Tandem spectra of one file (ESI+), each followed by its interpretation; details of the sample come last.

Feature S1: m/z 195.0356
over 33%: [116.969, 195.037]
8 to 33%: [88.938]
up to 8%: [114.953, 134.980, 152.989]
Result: Likely inorganic or metal-containing ion. RT = 5.1 min

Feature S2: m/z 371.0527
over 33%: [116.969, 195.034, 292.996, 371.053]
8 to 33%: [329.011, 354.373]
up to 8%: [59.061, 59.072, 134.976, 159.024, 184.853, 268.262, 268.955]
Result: Likely metal adduct ion. A better scan would help confirm this. RT = 5.2 min

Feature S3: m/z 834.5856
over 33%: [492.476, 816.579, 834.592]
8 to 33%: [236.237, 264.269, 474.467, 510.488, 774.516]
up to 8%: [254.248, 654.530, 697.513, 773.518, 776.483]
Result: Ion formula C44H84NO13+; adduct and structure open. Class: Sphingolipids. RT = 5.3 min.
Fragment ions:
  834.592: C44H84NO13+ (precursor)
  774.516: C41H74O13+•
  654.530: C38H72NO7+
  510.488: C32H64NO3+
  492.476: C32H62NO2+
  474.467: C32H60NO+
  264.269: C18H34N+
  236.237: C16H30N+

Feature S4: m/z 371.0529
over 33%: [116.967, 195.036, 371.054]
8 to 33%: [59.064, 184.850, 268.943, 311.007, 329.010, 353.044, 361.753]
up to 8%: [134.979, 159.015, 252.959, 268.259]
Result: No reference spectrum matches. Formula: undetermined. Precursor loses H2O to 353.044, C3H6 to 329.010. RT = 5.6 min

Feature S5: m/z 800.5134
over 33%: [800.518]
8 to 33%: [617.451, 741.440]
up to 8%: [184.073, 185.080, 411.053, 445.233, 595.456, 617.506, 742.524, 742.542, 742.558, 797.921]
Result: Ion formula probably C44H76NNaO8P+. Class: Glycerophospholipids. RT = 5.6 min

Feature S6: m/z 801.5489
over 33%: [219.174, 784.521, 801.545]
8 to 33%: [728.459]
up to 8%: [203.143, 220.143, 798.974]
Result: Tentatively Irganox 3114, CC(C)(C)c1cc(Cn2c(=O)n(Cc3cc(C(C)(C)C)c(O)c(C(C)(C)C)c3)c(=O)n(Cc3cc(C(C)(C)C)c(O)c(C(C)(C)C)c3)c2=O)cc(C(C)(C)C)c1O (C48H69N3O6, [M+NH4]+). Class: Benzene and substituted derivatives. RT = 5.7 min.
Candidates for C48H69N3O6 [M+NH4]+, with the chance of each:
  Irganox 3114, CC(C)(C)c1cc(Cn2c(=O)n(Cc3cc(C(C)(C)C)c(O)c(C(C)(C)C)c3)c(=O)n(Cc3cc(C(C)(C)C)c(O)c(C(C)(C)C)c3)c2=O)cc(C(C)(C)C)c1O, p=66%
  none of these, p=34%
Fragment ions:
  801.545: C48H73N4O6+ (precursor)
  219.174: C15H23O+
  203.143: C14H19O+

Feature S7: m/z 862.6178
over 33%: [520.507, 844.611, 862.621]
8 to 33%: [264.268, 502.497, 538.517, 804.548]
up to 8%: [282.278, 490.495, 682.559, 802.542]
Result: Tentatively the lipid Hex2Cer 34:1;O2 (C46H87NO13, [M+H]+). RT = 5.9 min.
Fragment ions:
  862.621: C46H88NO13+ (precursor)
  844.611: C46H86NO12+ (loss of H2O)
  804.548: C42H78NO13+ (loss of C4H10)
  682.559: C40H76NO7+
  520.507: C34H66NO2+
  502.497: C34H64NO+
  264.268: C18H34N+

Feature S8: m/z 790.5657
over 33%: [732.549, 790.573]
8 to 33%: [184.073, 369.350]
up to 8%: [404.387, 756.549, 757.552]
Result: Tentatively the lipid PC O-38:7 (C46H80NO7P, [M+H]+). A better scan would help confirm this. RT = 6.2 min.
Fragment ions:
  790.573: C46H81NO7P+ (precursor)
  732.549: C44H77O6P+•
  369.350: C27H45+
  184.073: C5H15NO4P+

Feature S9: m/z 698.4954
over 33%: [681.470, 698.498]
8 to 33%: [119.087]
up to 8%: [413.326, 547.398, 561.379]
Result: Ion formula probably C42H68NO7+. RT = 6.2 min.
Candidates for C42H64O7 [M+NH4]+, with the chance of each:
  CCCCCCCCCCCCCCCCCC(=O)OCC(O)C1OC(c2ccc(C)c(C)c2)OC2COC(c3ccc(C)c(C)c3)OC21, p=14%
  none of these, p=86%
Fragment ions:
  698.498: C42H68NO7+ (precursor)
  681.470: C42H65O7+ (loss of NH3)
  547.398: C33H55O6+
  119.087: C9H11+

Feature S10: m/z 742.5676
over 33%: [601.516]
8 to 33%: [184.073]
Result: Likely formula C42H80NO7P ([M+H]+, ion C42H81NO7P+). Class: Glycerophospholipids. A better scan would help confirm this. RT = 6.6 min.
Fragment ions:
  184.073: C5H15NO4P+

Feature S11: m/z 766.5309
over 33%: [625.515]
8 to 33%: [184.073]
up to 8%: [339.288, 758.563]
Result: Ion formula C43H77NO8P+; adduct and structure open. RT = 6.6 min

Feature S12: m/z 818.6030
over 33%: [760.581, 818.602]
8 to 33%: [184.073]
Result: Likely formula C48H84NO7P ([M+H]+, ion C48H85NO7P+). RT = 6.8 min.
Fragment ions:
  818.602: C48H85NO7P+ (precursor)
  760.581: C46H81O6P+•
  184.073: C5H15NO4P+

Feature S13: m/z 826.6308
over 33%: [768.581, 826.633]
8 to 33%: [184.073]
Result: Ion formula probably C47H89NO8P+. A better scan would help confirm this. Some main peaks are unassigned, so the spectrum may be mixed. RT = 6.8 min

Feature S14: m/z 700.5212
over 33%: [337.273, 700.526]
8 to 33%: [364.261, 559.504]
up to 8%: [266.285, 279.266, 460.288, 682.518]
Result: Tentatively the lipid PE O-34:3 (C39H74NO7P, [M+H]+). RT = 6.8 min.
Fragment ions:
  700.526: C39H75NO7P+ (precursor)
  364.261: C18H39NO4P+
  337.273: C21H37O3+
  266.285: C18H36N+

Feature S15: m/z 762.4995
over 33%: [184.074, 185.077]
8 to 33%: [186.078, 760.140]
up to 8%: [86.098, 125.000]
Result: Ion formula probably C41H74NNaO8P+. Class: Glycerophospholipids. RT = 6.9 min

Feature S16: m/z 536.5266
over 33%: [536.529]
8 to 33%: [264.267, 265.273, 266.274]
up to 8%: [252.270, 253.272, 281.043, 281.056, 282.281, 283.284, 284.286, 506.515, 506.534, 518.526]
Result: Ion formula probably C35H68NO2+. The selected precursor is its M+2 isotope peak. RT = 7.2 min

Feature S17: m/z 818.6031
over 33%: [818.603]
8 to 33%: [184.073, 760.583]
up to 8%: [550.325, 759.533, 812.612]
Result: Probably PC O-40:7, C48H84NO7P, as [M+H]+. RT = 7.2 min.
Fragment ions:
  818.603: C48H85NO7P+ (precursor)
  760.583: C46H81O6P+•
  759.533: C45H76O7P+ (loss of C3H9N)
  184.073: C5H15NO4P+

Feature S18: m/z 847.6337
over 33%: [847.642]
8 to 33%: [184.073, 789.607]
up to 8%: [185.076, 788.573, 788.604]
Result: Tentatively the lipid PC O-42:7 (C50H88NO7P, [M+H]+). The selected precursor is its M+1 isotope peak. RT = 7.3 min

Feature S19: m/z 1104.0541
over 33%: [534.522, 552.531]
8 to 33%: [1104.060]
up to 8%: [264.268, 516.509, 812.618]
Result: Ion formula probably C70H139N2O6+. Some main peaks are unassigned, so the spectrum may be mixed. RT = 7.3 min

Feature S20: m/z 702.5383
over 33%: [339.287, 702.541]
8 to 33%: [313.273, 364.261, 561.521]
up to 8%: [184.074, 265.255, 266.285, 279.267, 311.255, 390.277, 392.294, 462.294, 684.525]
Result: Ion formula probably C39H77NO7P+. The call may need more than this one scan. RT = 7.3 min

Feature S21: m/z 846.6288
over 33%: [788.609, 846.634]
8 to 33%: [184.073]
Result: Tentatively the lipid PC O-42:7 (C50H88NO7P, [M+H]+). A better scan would help confirm this. RT = 7.4 min.
Fragment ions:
  846.634: C50H89NO7P+ (precursor)
  788.609: C48H85O6P+•
  184.073: C5H15NO4P+

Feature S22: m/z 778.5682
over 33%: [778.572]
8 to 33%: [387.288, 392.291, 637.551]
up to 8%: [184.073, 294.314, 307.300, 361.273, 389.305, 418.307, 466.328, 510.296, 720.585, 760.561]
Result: Tentatively the lipid PE O-40:6 (C45H80NO7P, [M+H]+). RT = 7.5 min.
Fragment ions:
  778.572: C45H81NO7P+ (precursor)
  720.585: C44H81O5P+•
  510.296: C27H45NO6P+
  418.307: C22H45NO4P+
  392.291: C20H43NO4P+
  387.288: C25H39O3+
  361.273: C23H37O3+

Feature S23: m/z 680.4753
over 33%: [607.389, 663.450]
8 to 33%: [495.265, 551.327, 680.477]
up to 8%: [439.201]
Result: Ion formula C42H67NO4P+; adduct and structure open. RT = 7.7 min

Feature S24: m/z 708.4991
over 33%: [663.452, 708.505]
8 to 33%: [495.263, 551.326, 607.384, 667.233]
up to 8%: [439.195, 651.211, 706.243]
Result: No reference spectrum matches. Tentative formulas, best first: C40H70NO9+, score 0.41. RT = 7.8 min

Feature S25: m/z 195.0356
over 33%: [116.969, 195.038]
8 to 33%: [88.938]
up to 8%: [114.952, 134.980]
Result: Likely inorganic or metal-containing ion. RT = 7.8 min

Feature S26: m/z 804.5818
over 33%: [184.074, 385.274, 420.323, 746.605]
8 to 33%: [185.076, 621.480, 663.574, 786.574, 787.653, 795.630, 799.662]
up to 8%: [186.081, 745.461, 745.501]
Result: Ion formula C47H83NO7P+; adduct and structure open. Class: Glycerophospholipids. RT = 7.8 min.
Fragment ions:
  663.574: C45H75O3+
  621.480: C40H63NO4+•
  420.323: C22H47NO4P+
  184.074: C5H15NO4P+

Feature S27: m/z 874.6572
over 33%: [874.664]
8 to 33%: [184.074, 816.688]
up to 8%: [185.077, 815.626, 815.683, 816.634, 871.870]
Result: Ion formula probably C52H93NO7P+. A better scan would help confirm this. RT = 7.9 min.
Fragment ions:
  874.664: C52H93NO7P+ (precursor)
  816.634: C49H87NO6P+ (loss of C3H6O)
  184.074: C5H15NO4P+

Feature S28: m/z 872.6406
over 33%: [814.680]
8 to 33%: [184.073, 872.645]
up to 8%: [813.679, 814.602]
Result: Ion formula probably C50H92NNaO7P+. Some main peaks are unassigned, so the spectrum may be mixed. RT = 7.9 min

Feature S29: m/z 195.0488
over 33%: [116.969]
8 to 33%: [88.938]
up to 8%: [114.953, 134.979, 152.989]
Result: Likely inorganic or metal-containing ion. RT = 8.0 min

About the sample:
Source: Homo sapiens
This injection: time: baseline; method: positive mode; treatment: before aromatase inhibitor therapy; material: serum; clinical group: stopped therapy within 6 months due to arthralgia
Title: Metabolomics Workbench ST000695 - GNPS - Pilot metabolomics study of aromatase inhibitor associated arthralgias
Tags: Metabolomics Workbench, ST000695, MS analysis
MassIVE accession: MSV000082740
